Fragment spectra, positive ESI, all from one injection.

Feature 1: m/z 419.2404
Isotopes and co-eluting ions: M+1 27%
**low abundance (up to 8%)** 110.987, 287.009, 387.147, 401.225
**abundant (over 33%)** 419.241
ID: Best ion formula, uncertain: C22H36NaO6+. A better scan would help confirm this. Retention time: 660 s. Energy setting: 32.

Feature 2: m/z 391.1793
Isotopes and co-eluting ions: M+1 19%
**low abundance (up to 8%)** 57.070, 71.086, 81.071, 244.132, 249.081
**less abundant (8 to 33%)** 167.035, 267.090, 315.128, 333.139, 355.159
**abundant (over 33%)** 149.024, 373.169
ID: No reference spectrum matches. Formula: undetermined. Neutral losses: H2O to 373.169, 2 H2O to 355.159. Small ions: 71.086 C5H11+, 57.070 C4H9+. Retention time: 660 s. Energy setting: 32.

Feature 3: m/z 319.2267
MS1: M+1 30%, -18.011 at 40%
**less abundant (8 to 33%)** 93.071 [C7H9+], 105.070 [C8H9+], 117.071 [C9H9+], 119.086 [C9H11+], 131.086 [C10H11+ (loss of C10H20O3)], 133.102 [C10H13+ (loss of C10H18O3)], 145.102 [C11H13+ (loss of C9H18O3)], 147.118 [C11H15+ (loss of C9H16O3)], 159.118 [C12H15+ (loss of C8H16O3)], 173.134 [C13H17+ (loss of C7H14O3)], 175.149 [C13H19+ (loss of C7H12O3)], 187.148 [C14H19+ (loss of C6H12O3)], 201.164 [C15H21+ (loss of C5H10O3)], 202.873, 217.195 [C16H25+ (loss of C4H6O3)], 241.196, 283.207 [C20H27O+ (loss of 2 H2O)], 304.940
**abundant (over 33%)** 218.868, 220.884, 301.214, 319.227 [precursor]
ID: Composition C20H31O3+; not identified further. Retention time: 660 s. Energy setting: 32.
Chance of each structure: 0.44 PGB1, CCCCCC(O)C=CC1=C(CCCCCCC(=O)O)C(=O)CC1 as [M+H-H2O]+ | 0.12 alprostadil, CCCCCC(O)C=CC1C(O)CC(=O)C1CCCCCCC(=O)O as [M+H-2H2O]+ | 0.10 CCCCCC(O)C=CC1=C(CCCCCCC(=O)O)CCC1=O as [M+H-H2O]+ | 0.04 CCCCCC1C(=O)C=CC1C=CC(O)CCCCCCC(=O)O as [M+H-H2O]+ | 0.03 CCCCCC1=C(C=CC(O)CCCCCCC(=O)O)C(=O)CC1 as [M+H-H2O]+ | 0.27 none of these

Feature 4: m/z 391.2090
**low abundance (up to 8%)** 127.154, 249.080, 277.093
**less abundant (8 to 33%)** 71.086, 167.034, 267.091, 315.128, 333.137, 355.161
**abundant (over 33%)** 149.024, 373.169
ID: Best ion formula, uncertain: C20H32NaO6+. A better scan would help confirm this. The spectrum may be mixed. Retention time: 660 s. Energy setting: 32.

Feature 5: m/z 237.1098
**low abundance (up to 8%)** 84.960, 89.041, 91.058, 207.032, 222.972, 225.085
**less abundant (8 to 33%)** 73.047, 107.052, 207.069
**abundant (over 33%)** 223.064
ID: Reads as siloxane background ion. The spectrum may be mixed. Retention time: 660 s. Energy setting: 32.

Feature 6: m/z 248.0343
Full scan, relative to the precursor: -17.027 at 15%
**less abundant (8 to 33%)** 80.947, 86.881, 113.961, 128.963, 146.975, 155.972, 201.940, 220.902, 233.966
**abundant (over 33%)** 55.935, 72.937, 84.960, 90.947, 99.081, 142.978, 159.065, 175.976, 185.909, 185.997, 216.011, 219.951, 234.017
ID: Reads as inorganic or metal-containing ion. Retention time: 660 s. Energy setting: 32.

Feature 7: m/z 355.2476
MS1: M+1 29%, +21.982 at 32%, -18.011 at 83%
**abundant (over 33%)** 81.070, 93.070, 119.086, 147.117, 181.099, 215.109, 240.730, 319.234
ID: Composition C20H35O5+; not identified further. A better scan would help confirm this. Retention time: 660 s. Energy setting: 32.

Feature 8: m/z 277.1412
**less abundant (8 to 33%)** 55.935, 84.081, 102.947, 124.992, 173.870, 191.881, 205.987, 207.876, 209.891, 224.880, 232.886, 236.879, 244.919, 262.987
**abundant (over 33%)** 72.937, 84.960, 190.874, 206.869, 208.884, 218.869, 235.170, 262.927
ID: Reads as inorganic or metal-containing ion. The spectrum may be mixed. Retention time: 661 s. Energy setting: 32.

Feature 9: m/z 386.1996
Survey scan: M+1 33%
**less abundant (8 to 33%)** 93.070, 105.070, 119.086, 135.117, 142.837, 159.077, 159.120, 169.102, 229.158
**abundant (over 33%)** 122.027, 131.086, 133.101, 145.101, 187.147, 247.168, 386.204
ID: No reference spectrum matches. Formula: undetermined. Small ions: 169.102 C13H13+, 159.077 C6H11N2O3+, 145.101 C11H13+, 135.117 C10H15+, 133.101 C10H13+, 131.086 C10H11+, 119.086 C9H11+, 105.070 C8H9+, 93.070 C7H9+. Retention time: 661 s. Energy setting: 32.

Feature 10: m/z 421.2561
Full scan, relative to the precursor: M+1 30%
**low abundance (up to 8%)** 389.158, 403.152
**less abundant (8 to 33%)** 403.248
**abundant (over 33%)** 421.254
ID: Best ion formula, uncertain: C22H38NaO6+. Retention time: 661 s. Energy setting: 32.

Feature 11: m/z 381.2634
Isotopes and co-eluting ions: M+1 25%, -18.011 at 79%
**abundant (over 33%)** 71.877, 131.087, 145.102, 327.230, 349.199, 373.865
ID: Composition C22H37O5+; not identified further. A better scan would help confirm this. Retention time: 661 s. Energy setting: 32.

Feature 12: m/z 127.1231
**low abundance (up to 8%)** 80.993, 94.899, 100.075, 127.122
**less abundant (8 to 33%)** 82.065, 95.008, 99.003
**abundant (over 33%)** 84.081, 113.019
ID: Best ion formula, uncertain: C7H15N2+. The call may need more than this one scan. Much of the strong signal is not assigned to this ion. The spectrum may be mixed. Retention time: 662 s. Energy setting: 32.

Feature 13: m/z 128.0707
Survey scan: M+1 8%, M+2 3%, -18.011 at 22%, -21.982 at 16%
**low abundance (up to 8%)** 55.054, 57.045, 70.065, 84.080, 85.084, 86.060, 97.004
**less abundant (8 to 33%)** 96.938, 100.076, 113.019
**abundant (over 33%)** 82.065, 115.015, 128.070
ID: Composition C6H10NO2+; not identified further. Retention time: 662 s. Energy setting: 32.

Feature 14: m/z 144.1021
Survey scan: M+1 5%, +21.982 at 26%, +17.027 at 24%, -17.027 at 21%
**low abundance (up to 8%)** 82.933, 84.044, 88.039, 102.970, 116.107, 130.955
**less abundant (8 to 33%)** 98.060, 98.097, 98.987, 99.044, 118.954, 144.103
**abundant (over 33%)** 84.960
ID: Composition C7H14NO2+; not identified further. Much of the strong signal is not assigned to this ion. Retention time: 662 s. Energy setting: 32.

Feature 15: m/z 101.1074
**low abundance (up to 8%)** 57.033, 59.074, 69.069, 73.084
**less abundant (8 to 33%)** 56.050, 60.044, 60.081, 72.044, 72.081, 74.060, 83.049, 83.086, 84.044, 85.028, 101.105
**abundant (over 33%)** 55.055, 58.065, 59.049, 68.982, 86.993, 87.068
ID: Composition C5H13N2+; not identified further. Another ion of the same compound would help confirm this. Much of the strong signal is not assigned to this ion. The spectrum may be mixed. Retention time: 662 s. Energy setting: 32.

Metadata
Source: Homo sapiens
Instrument: Thermo Q Exactive HF-X Orbitrap
Study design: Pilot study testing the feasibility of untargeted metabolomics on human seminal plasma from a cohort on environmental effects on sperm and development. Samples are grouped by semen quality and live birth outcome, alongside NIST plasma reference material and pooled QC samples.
Run details: birth outcome: Live birth; material: seminal plasma; clinical group: low semen quality; seminal quality: LSQ
Dataset: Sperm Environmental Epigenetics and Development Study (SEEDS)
